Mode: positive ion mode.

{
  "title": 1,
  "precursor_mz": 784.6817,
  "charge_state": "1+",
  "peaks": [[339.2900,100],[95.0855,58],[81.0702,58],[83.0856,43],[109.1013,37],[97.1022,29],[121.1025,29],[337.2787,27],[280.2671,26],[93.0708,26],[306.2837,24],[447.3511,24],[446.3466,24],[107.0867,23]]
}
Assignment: Fragments with one fitting formula: 109.1013 C8H13+, 95.0855 C7H11+, 93.0708 C7H9+, 83.0856 C6H11+, 81.0702 C6H9+. No formula scored well. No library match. Observed at 508 s.

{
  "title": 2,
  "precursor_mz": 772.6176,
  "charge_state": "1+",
  "peaks": [[89.0598,100,"C4H9O2+"],[133.0859,55,"C6H13O3+"],[184.0733,24,"C9H12O4+•"],[177.1122,19,"C8H17O4+"],[85.1013,18,"C6H13+"],[87.0441,10,"C4H7O2+"],[117.0910,9,"C6H13O2+"],[97.1012,8,"C7H13+"],[83.0857,6,"C6H11+"],[447.3466,6],[111.1169,5,"C8H15+"],[90.0630,5],[134.0894,5]]
}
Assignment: Tentatively CCCCCCCCCCCCCCCCCCOCCOCCOCCOCCOCCOCCOCCOCCOCCOCCOCCO or a related isomer (C40H82O12, [M+NH4]+). Likely class: Organooxygen compounds. Estimated probability 0.50. Observed at 509 s.
Structure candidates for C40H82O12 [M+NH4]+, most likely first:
- CCCCCCCCCCCCCCCCCCOCCOCCOCCOCCOCCOCCOCCOCCOCCOCCOCCO, p=0.50
- none of these, p=0.50

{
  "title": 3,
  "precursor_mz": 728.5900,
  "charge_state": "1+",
  "peaks": [[89.0598,100],[133.0860,56],[177.1123,19],[85.1013,18,"C6H13+"],[117.0910,9,"C6H13O2+"],[87.0442,8,"C4H7O2+"],[97.1013,8,"C7H13+"],[728.5864,6,"C38H82NO11+ precursor"],[83.0857,5,"C6H11+"],[447.3470,5],[111.1169,5,"C8H15+"],[90.0631,4]]
}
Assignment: Tentatively CCCCCCCCCCCCCCCCCCOCCOCCOCCOCCOCCOCCOCCOCCOCCOCCO or a related isomer (C38H78O11, [M+NH4]+). Estimated probability 0.53. Observed at 509 s.
Structure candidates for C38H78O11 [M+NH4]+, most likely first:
- CCCCCCCCCCCCCCCCCCOCCOCCOCCOCCOCCOCCOCCOCCOCCOCCO, p=0.53
- none of these, p=0.47

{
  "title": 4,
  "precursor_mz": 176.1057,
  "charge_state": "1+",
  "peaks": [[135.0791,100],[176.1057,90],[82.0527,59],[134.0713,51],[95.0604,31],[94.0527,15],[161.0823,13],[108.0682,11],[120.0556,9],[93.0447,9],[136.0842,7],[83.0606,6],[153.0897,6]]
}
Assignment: No formula scored well. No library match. Observed at 511 s.

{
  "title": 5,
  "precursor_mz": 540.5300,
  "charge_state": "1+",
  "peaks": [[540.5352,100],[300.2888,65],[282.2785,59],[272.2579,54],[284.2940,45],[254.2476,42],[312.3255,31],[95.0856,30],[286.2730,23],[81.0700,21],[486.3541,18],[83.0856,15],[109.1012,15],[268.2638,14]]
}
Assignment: Fragments with one fitting formula: 109.1012 C8H13+, 95.0856 C7H11+, 83.0856 C6H11+, 81.0700 C6H9+. No formula scored well. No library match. Observed at 511 s.

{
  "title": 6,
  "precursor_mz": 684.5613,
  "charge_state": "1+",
  "peaks": [[89.0598,100],[133.0859,59],[643.2924,38],[177.1121,21],[644.2955,18],[85.1013,18,"C6H13+"],[97.1012,8,"C7H13+"],[117.0910,8,"C6H13O2+"],[87.0441,7,"C4H7O2+"],[447.3478,6],[667.5391,5,"C36H75O10+ loss of NH3"],[83.0856,5,"C6H11+"],[90.0631,5],[341.3416,4,"C22H45O2+"]]
}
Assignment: Tentatively CCCCCCCCCCCCCCCCCCOCCOCCOCCOCCOCCOCCOCCOCCOCCO or a related isomer (C36H74O10, [M+NH4]+). Likely class: Organooxygen compounds. Estimated probability 0.52. Observed at 512 s.
Structure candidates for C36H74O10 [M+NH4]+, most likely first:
- CCCCCCCCCCCCCCCCCCOCCOCCOCCOCCOCCOCCOCCOCCOCCO, p=0.52
- none of these, p=0.48

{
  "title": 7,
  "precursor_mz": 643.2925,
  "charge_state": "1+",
  "peaks": [[119.0855,100,"C9H11+"],[643.2927,38,"C33H50NaO7P2+ precursor"],[120.0888,17],[89.0598,7]]
}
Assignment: Tentatively CC(C)(C)c1ccc(OP2OCC3(CO2)COP(=O)(Oc2ccc(C(C)(C)C)cc2C(C)(C)C)OC3)c(C(C)(C)C)c1 (C33H50O7P2, [M+Na]+). This ion alone may not settle the call. Estimated probability 0.50. Observed at 512 s.

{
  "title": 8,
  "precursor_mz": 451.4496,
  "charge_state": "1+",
  "peaks": [[219.2108,100,"C16H27+"],[237.2211,78,"C16H29O+"],[121.1012,70],[83.0856,68,"C6H11+"],[135.1168,65],[97.1012,63,"C7H13+"],[81.0700,62,"C6H9+"],[95.0855,61,"C7H11+"],[149.1327,57,"C11H17+"],[109.1012,54,"C8H13+"],[85.1012,54,"C6H13+"],[153.1277,44,"C10H17O+"],[107.0856,40,"C8H11+"],[163.1480,39,"C12H19+"]]
}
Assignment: Ion formula probably C30H59O2+. Estimated probability 0.62. Observed at 512 s.

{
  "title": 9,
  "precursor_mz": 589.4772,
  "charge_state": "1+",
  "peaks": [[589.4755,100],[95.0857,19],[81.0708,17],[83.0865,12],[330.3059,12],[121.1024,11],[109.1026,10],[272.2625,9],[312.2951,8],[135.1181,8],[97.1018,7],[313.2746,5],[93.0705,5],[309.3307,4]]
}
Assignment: Fragments with one fitting formula: 97.1018 C7H13+, 95.0857 C7H11+, 93.0705 C7H9+, 83.0865 C6H11+, 81.0708 C6H9+. No formula scored well. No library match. Observed at 513 s.

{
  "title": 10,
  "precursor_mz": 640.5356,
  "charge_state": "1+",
  "peaks": [[89.0598,100],[119.0856,95,"C9H11+"],[133.0859,61],[177.1122,20],[85.1013,18,"C6H13+"],[97.1012,9,"C7H13+"],[623.5091,7,"C34H71O9+ loss of NH3"],[111.1169,6,"C8H15+"],[447.3481,6],[117.0910,6,"C6H13O2+"],[341.3418,6,"C22H45O2+"],[83.0856,5,"C6H11+"],[90.0630,5],[371.2284,5,"C16H35O9+"]]
}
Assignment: Tentatively CCCCCCCCCCCCCCCCCCOCCOCCOCCOCCOCCOCCOCCOCCO or a related isomer (C34H70O9, [M+NH4]+). Likely class: Organooxygen compounds. Estimated probability 0.59. Observed at 513 s.
Structure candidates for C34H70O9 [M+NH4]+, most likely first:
- CCCCCCCCCCCCCCCCCCOCCOCCOCCOCCOCCOCCOCCOCCO, p=0.59
- none of these, p=0.41

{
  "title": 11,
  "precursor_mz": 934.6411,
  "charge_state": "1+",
  "peaks": [[415.1749,100,"C23H27O7+"],[471.2373,70,"C27H35O7+"],[527.2999,69,"C31H43O7+"],[163.1117,51,"C11H15O+"],[219.1743,47,"C15H23O+ (piece *Cc1cc(C(C)(C)C)c(O)c(C(C)(C)C)c1)"],[528.3032,26],[416.1780,25],[83.0492,24,"C5H7O+"],[107.0491,24,"C7H7O+ hydroxybenzyl"],[563.2273,23],[581.2382,21,"C32H37O10+"],[472.2406,21],[675.3525,19],[619.2894,19]]
}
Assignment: [M+NH4]+ of C56H84O10, probably CC(C)(C)c1cc(CCC(=O)OCC(CO)(COC(=O)CCc2cc(C(C)(C)C)c(O)c(C(C)(C)C)c2)COC(=O)CCc2cc(C(C)(C)C)c(O)c(C(C)(C)C)c2)cc(C(C)(C)C)c1O. Estimated probability 0.75. Observed at 514 s.
Structure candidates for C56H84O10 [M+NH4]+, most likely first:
- CC(C)(C)c1cc(CCC(=O)OCC(CO)(COC(=O)CCc2cc(C(C)(C)C)c(O)c(C(C)(C)C)c2)COC(=O)CCc2cc(C(C)(C)C)c(O)c(C(C)(C)C)c2)cc(C(C)(C)C)c1O, p=0.75
- none of these, p=0.25

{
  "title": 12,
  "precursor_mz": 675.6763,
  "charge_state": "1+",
  "peaks": [[338.3415,100,"C22H44NO+"],[321.3151,28,"C22H41O+"],[339.3454,27],[97.1012,21,"C7H13+"],[83.0857,20,"C6H11+"],[95.0856,18,"C7H11+"],[303.3038,17,"C22H39+"],[81.0701,15,"C6H9+"],[135.1168,11],[109.1012,11,"C8H13+"],[111.1168,10,"C8H15+"],[121.1011,9],[149.1326,8,"C11H17+"],[114.0914,8,"C6H12NO+"]]
}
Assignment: A weak lead: FA 22:1 amide, C22H43NO, [2M+H]+. This ion alone may not settle the call. Estimated probability 0.87. Observed at 514 s.

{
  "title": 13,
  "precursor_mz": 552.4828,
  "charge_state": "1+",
  "peaks": [[89.0598,100],[133.0859,53],[85.1013,18,"C6H13+"],[177.1122,17],[535.4565,15,"C30H63O7+ loss of NH3"],[283.1747,13,"C12H27O7+"],[97.1012,9,"C7H13+"],[83.0857,6,"C6H11+"],[447.3484,6],[536.4701,5],[280.2634,5,"C18H34NO+"],[341.3408,5],[90.0631,4],[81.0700,4,"C6H9+"]]
}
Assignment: Tentatively CCCCCCCCCCCCCCCCCCOCCOCCOCCOCCOCCOCCO or a related isomer (C30H62O7, [M+NH4]+). Estimated probability 0.55. Observed at 515 s.
Structure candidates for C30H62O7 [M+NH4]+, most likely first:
- CCCCCCCCCCCCCCCCCCOCCOCCOCCOCCOCCOCCO, p=0.55
- none of these, p=0.45

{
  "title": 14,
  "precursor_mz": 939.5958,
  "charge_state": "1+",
  "peaks": [[939.5958,100,"C56H84NaO10+ precursor"],[219.1745,20,"C15H23O+"],[661.4075,4],[220.1777,3],[662.4119,2],[631.3984,2],[301.1813,1,"C19H25O3+"],[83.0500,1,"C5H7O+"]]
}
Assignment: Tentatively CC(C)(C)c1cc(CCC(=O)OCC(CO)(COC(=O)CCc2cc(C(C)(C)C)c(O)c(C(C)(C)C)c2)COC(=O)CCc2cc(C(C)(C)C)c(O)c(C(C)(C)C)c2)cc(C(C)(C)C)c1O (C56H84O10, [M+Na]+). Estimated probability 0.68. Observed at 515 s.
Structure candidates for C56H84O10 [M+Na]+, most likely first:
- CC(C)(C)c1cc(CCC(=O)OCC(CO)(COC(=O)CCc2cc(C(C)(C)C)c(O)c(C(C)(C)C)c2)COC(=O)CCc2cc(C(C)(C)C)c(O)c(C(C)(C)C)c2)cc(C(C)(C)C)c1O, p=0.68
- none of these, p=0.32

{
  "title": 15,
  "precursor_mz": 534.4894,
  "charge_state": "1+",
  "peaks": [[280.2630,100,"C18H34NO+"],[264.2678,39,"C18H34N+"],[278.2476,35,"C18H32NO+"],[296.2579,32,"C18H34NO2+"],[298.2737,31,"C18H36NO2+"],[81.0700,30,"C6H9+"],[262.2527,29,"C18H32N+"],[95.0855,29,"C7H11+"],[89.0598,23],[281.2662,19],[121.1014,19],[83.0857,16,"C6H11+"],[97.1013,16,"C7H13+"],[109.1012,15,"C8H13+"]]
}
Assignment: Ion formula C34H64NO3+; adduct and structure open. A better scan would help confirm this. Estimated probability 0.94. Observed at 515 s.

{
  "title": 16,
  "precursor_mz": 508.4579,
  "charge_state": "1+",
  "peaks": [[89.0598,100],[133.0859,51],[491.4301,18,"C28H59O6+ loss of NH3"],[239.1489,17,"C10H23O6+"],[85.1013,17,"C6H13+"],[177.1122,9],[492.4336,8],[97.1012,6,"C7H13+"],[447.3480,6],[83.0856,5,"C6H11+"],[90.0629,5],[151.0965,4,"C6H15O4+"]]
}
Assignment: Tentatively 2-[2-[2-[2-(2-octadecoxyethoxy)ethoxy]ethoxy]ethoxy]ethanol, CCCCCCCCCCCCCCCCCCOCCOCCOCCOCCOCCO or a related isomer (C28H58O6, [M+NH4]+). Likely class: Organooxygen compounds. Estimated probability 0.59. Observed at 516 s.
Structure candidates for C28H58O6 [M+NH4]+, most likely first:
- 2-[2-[2-[2-(2-octadecoxyethoxy)ethoxy]ethoxy]ethoxy]ethanol, CCCCCCCCCCCCCCCCCCOCCOCCOCCOCCOCCO, p=0.59
- none of these, p=0.41

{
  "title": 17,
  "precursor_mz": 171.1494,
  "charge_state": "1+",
  "peaks": [[171.1492,100,"C9H19N2O+ precursor"],[89.0710,69,"C3H9N2O+ loss of C6H10"],[91.0292,15],[132.0557,15],[83.0857,14,"C6H11+ loss of C3H8N2O"],[126.1040,7],[98.0714,7],[124.0871,7],[146.0714,7],[130.0514,6],[83.0612,5,"C4H7N2+ loss of C5H12O"],[150.0683,5],[130.0626,4],[130.0414,4]]
}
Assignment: Ion formula probably C9H19N2O+. Estimated probability 0.64. Observed at 516 s.

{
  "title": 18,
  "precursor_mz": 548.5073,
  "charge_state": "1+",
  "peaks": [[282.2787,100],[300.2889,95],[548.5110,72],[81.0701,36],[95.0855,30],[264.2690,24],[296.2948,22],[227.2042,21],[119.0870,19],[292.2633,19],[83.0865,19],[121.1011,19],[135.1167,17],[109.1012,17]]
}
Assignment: Fragments with one fitting formula: 109.1012 C8H13+, 95.0855 C7H11+, 81.0701 C6H9+. No formula scored well. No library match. Observed at 517 s.

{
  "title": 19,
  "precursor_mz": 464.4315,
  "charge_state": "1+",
  "peaks": [[89.0598,100],[133.0858,43],[195.1226,40,"C8H19O5+"],[447.4048,34,"C26H55O5+ loss of NH3"],[85.1013,14,"C6H13+"],[448.4165,12],[177.1120,11],[107.0705,9,"C4H11O3+"],[151.0971,8,"C6H15O4+"],[83.0864,5,"C6H11+"],[90.0637,5],[447.3516,5],[196.1289,5],[97.1017,4,"C7H13+"]]
}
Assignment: Tentatively 2-[2-[2-(2-octadecoxyethoxy)ethoxy]ethoxy]ethanol, CCCCCCCCCCCCCCCCCCOCCOCCOCCOCCO or a related isomer (C26H54O5, [M+NH4]+). Likely class: Organooxygen compounds. Estimated probability 0.69. Observed at 517 s.
Structure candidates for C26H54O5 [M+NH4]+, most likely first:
- 2-[2-[2-(2-octadecoxyethoxy)ethoxy]ethoxy]ethanol, CCCCCCCCCCCCCCCCCCOCCOCCOCCOCCO, p=0.69
- none of these, p=0.31

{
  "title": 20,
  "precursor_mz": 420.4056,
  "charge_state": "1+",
  "peaks": [[89.0598,100],[151.0965,63,"C6H15O4+"],[149.0233,40],[85.1013,34,"C6H13+"],[133.0859,32],[403.3777,14,"C24H51O4+ loss of NH3"],[107.0713,9],[150.0288,9],[97.1021,5,"C7H13+"],[152.1009,4]]
}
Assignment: Tentatively 2-[2-(2-octadecoxyethoxy)ethoxy]ethanol, CCCCCCCCCCCCCCCCCCOCCOCCOCCO or a related isomer (C24H50O4, [M+NH4]+). Likely class: Organooxygen compounds. Estimated probability 0.64. Observed at 518 s.
Structure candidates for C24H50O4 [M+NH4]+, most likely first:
- 2-[2-(2-octadecoxyethoxy)ethoxy]ethanol, CCCCCCCCCCCCCCCCCCOCCOCCOCCO, p=0.64
- CC(C)CCCCCCCCCCCCCCCOCCOCCOCCO (in silico), p=0.03
- none of these, p=0.33

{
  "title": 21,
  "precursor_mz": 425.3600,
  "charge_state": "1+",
  "peaks": [[425.3602,100,"C24H50NaO4+ precursor"],[81.0700,15,"C6H9+"],[109.1012,15,"C8H13+"],[95.0854,13,"C7H11+"],[135.1169,8],[107.0855,7,"C8H11+"],[123.1168,6],[121.1025,6],[147.1184,5],[226.2195,5],[149.1344,5],[163.1503,4],[137.1342,4],[175.1506,4]]
}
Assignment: Ion C24H50NaO4+, likely [M+Na]+ of C24H50O4; structure open. Estimated probability 0.83. Observed at 519 s.

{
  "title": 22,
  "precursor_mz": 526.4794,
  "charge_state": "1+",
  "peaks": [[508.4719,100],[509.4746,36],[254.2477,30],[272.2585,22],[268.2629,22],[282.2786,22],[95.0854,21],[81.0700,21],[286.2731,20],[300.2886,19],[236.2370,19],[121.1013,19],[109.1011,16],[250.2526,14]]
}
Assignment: Fragments with one fitting formula: 109.1011 C8H13+, 95.0854 C7H11+, 81.0700 C6H9+. No formula scored well. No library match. Observed at 519 s.

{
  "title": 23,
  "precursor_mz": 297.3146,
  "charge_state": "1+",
  "peaks": [[97.1012,100,"C7H13+"],[83.0856,95,"C6H11+"],[95.0855,49,"C7H11+"],[111.1168,44,"C8H15+"],[85.1013,36,"C6H13+"],[81.0700,35,"C6H9+"],[256.2632,33],[109.1011,28,"C8H13+"],[135.1168,22],[121.1010,20],[279.2314,17],[149.1328,16],[107.0854,13],[123.1170,13]]
}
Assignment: Ion formula probably C20H41O+. Estimated probability 0.78. Observed at 520 s.

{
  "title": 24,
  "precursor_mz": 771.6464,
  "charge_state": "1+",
  "peaks": [[771.6456,100,"C47H88NaO6+ precursor"],[297.2833,10],[95.0855,9,"C7H11+"],[81.0700,8,"C6H9+"],[109.1011,8,"C8H13+"],[309.2780,6],[269.2479,6,"C17H33O2+"],[311.2996,5],[283.2641,5,"C18H35O2+"],[543.4417,5],[121.1011,5],[83.0865,5,"C6H11+"],[89.0606,4],[529.4316,4]]
}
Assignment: Ion formula C47H88NaO6+; adduct and structure open. Likely class: Glycerolipids. A better scan would help confirm this. Estimated probability 0.91. Observed at 520 s.

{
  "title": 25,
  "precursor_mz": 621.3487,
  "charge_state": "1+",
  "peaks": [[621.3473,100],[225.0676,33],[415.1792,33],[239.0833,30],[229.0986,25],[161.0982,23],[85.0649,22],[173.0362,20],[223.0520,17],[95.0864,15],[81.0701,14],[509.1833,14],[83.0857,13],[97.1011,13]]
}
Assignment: Fragments with one fitting formula: 97.1011 C7H13+, 95.0864 C7H11+, 85.0649 C5H9O+, 83.0857 C6H11+, 81.0701 C6H9+. No formula scored well. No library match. Observed at 521 s.

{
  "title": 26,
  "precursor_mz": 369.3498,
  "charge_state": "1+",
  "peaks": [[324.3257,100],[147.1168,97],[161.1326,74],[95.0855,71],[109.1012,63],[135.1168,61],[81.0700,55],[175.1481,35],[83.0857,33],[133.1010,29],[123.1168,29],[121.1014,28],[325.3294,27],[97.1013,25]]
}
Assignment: Fragments with one fitting formula: 161.1326 C12H17+, 147.1168 C11H15+, 133.1010 C10H13+, 109.1012 C8H13+, 97.1013 C7H13+, 95.0855 C7H11+, 83.0857 C6H11+, 81.0700 C6H9+. No formula scored well. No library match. Observed at 523 s.

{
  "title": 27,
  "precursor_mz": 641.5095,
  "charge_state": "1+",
  "peaks": [[641.5082,100,"C39H70NaO5+ precursor"],[119.0854,18,"C9H11+"],[331.1290,18],[95.0856,16,"C7H11+"],[81.0700,15,"C6H9+"],[283.2620,15,"C18H35O2+"],[387.2003,11],[109.1021,11,"C8H13+"],[89.0607,9],[126.1040,8],[355.0749,7],[85.1020,7,"C6H13+"],[97.1018,6,"C7H13+"],[83.0860,5,"C6H11+"]]
}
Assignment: Ion formula probably C39H70NaO5+. Observed at 523 s.

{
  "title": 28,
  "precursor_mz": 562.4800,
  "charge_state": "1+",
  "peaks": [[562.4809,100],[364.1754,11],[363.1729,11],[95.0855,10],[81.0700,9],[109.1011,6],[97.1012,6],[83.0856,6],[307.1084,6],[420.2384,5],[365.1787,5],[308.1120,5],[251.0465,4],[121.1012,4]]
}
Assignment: Ion formula probably C35H64NO4+. A better scan would help confirm this. Observed at 524 s.

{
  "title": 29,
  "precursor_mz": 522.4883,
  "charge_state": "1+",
  "peaks": [[280.2630,100,"C18H34NO+"],[266.2476,51,"C17H32NO+"],[95.0855,30,"C7H11+"],[281.2663,23],[298.2734,22,"C18H36NO2+"],[262.2524,22,"C18H32N+"],[81.0701,21,"C6H9+"],[109.1012,17,"C8H13+"],[263.2404,15],[284.2587,15,"C17H34NO2+"],[250.2525,13,"C17H32N+"],[248.2371,13,"C17H30N+"],[504.4775,13,"C33H62NO2+ loss of H2O"],[83.0857,12,"C6H11+"]]
}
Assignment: Ion formula C33H64NO3+; adduct and structure open. Estimated probability 0.96. Observed at 524 s.

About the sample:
Organisms in the study include: Homo sapiens, Propionibacterium acnes
MS platform: Q Exactive
Preparation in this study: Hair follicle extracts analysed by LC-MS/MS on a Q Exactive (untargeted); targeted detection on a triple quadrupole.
Material: hair follicle extract
Data set: hair follicles propimycin detection
Tags: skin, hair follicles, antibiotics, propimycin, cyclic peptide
